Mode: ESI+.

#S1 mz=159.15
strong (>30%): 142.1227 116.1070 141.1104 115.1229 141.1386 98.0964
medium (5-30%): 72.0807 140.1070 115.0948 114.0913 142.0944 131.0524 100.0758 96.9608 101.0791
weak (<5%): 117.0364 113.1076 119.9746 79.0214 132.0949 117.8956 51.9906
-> Fragments with one fitting formula: 141.1386 C8H17N2+, 115.1229 C6H15N2+, 98.0964 C6H12N+, 72.0807 C4H10N+. Retention 766 s.

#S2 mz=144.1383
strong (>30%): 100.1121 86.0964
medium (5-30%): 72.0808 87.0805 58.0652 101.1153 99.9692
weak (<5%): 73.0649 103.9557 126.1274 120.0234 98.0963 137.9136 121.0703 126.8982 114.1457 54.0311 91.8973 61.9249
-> Fragments with one fitting formula: 100.1121 C6H14N+, 86.0964 C5H12N+, 72.0808 C4H10N+, 58.0652 C3H8N+. Retention 618 s.

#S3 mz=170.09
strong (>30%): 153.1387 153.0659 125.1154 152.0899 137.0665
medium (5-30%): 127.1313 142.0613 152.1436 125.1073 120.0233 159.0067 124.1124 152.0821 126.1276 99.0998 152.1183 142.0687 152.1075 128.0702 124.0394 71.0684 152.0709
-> Not annotated. Retention 630 s.

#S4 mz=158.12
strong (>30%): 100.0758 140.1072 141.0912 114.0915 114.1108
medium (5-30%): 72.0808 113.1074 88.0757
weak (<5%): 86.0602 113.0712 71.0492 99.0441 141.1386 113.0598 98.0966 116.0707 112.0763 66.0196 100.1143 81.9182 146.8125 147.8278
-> No confident match or formula. Retention 548 s.

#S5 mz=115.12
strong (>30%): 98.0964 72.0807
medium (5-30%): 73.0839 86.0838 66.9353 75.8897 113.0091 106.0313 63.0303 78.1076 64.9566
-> Unassigned. Retention 736 s.

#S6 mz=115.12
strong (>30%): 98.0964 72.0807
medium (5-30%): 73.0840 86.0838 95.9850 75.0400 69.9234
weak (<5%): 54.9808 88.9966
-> No confident match or formula. Retention 767 s.

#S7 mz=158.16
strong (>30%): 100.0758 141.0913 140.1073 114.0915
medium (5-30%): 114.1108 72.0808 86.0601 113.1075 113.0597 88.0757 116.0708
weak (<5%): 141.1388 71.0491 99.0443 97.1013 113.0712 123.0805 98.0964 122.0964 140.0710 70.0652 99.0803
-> No confident match or formula. Retention 555 s.

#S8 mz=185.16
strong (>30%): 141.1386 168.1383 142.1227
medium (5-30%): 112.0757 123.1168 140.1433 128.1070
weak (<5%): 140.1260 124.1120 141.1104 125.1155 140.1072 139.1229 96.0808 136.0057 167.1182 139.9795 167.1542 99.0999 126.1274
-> Not annotated. Retention 665 s.

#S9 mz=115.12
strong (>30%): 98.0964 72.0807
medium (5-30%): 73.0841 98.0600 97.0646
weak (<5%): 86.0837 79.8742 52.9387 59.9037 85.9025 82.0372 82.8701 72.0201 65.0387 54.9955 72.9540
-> No confident match or formula. Retention 635 s.

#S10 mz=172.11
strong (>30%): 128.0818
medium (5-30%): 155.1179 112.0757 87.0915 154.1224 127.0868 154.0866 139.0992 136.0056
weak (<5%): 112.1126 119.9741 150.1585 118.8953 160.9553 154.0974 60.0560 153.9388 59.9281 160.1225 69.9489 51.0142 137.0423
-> Unassigned. Retention 764 s.

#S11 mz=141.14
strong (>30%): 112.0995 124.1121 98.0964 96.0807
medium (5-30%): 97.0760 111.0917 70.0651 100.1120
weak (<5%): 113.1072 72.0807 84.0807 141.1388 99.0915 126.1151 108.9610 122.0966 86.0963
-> Fragments with one fitting formula: 124.1121 C8H14N+, 111.0917 C6H11N2+, 100.1120 C6H14N+, 98.0964 C6H12N+, 97.0760 C5H9N2+, 96.0807 C6H10N+, 70.0651 C4H8N+. Retention 768 s.

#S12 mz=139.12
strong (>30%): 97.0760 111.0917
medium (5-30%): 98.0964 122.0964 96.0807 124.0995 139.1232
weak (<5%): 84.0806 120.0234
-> Unknown. Retention 617 s.

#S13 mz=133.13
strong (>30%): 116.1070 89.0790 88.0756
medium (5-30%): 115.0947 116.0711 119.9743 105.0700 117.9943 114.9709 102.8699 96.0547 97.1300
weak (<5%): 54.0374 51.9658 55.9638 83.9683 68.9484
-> Unassigned. Retention 732 s.

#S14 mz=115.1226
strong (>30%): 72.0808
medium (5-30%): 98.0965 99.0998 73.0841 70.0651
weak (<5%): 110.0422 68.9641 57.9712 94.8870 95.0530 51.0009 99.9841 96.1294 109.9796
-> Fragments with one fitting formula: 98.0965 C6H12N+, 72.0808 C4H10N+, 70.0651 C4H8N+. Retention 605 s.

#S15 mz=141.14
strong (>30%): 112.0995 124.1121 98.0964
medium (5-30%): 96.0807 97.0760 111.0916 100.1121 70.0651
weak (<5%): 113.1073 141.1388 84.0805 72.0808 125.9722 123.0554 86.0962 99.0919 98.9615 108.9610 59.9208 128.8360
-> Fragments with one fitting formula: 124.1121 C8H14N+, 111.0916 C6H11N2+, 100.1121 C6H14N+, 98.0964 C6H12N+, 97.0760 C5H9N2+, 96.0807 C6H10N+, 70.0651 C4H8N+. Retention 703 s.

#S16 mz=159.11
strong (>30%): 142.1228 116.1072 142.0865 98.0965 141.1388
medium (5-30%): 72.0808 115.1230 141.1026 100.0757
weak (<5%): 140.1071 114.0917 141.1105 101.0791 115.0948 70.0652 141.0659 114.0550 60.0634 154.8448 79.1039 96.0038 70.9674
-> Unknown. Retention 546 s.

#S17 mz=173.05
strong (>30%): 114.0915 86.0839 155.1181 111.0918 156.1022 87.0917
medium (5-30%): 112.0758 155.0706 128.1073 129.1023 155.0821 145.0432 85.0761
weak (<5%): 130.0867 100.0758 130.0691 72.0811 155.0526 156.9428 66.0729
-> Fragments with one fitting formula: 85.0761 C4H9N2+. Retention 532 s.

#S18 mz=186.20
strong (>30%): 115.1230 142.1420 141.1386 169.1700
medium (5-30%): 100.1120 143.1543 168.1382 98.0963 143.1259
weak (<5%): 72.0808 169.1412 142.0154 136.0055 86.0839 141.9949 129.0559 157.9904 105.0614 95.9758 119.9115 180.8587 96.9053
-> No confident match or formula. Retention 773 s.

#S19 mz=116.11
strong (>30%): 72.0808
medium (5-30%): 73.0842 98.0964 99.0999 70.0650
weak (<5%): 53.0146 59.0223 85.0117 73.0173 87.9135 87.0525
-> No annotation. Retention 599 s.

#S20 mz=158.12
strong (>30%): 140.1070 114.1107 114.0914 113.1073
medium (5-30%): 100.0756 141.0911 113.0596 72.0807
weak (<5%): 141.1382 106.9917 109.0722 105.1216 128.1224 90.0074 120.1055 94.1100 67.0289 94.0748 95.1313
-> No confident match or formula. Retention 651 s.

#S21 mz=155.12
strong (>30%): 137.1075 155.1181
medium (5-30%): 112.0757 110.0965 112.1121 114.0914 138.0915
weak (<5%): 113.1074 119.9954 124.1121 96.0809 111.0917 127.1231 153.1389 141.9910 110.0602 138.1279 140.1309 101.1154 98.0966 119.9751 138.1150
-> Fragments with one fitting formula: 137.1075 C8H13N2+. Retention 615 s.

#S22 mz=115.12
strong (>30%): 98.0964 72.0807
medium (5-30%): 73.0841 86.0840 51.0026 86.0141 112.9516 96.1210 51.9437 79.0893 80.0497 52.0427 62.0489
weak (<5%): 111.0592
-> No annotation. Retention 701 s.

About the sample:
Source given for the study: environmental samples
Acquired on: LTQ Orbitrap Velos Pro
This injection: treatment: DBNPA biocide; setting: West Elk stream; microcosm type: abiotic; health: hydraulic fracturing unimpacted; time: day 14; material: stream water
Data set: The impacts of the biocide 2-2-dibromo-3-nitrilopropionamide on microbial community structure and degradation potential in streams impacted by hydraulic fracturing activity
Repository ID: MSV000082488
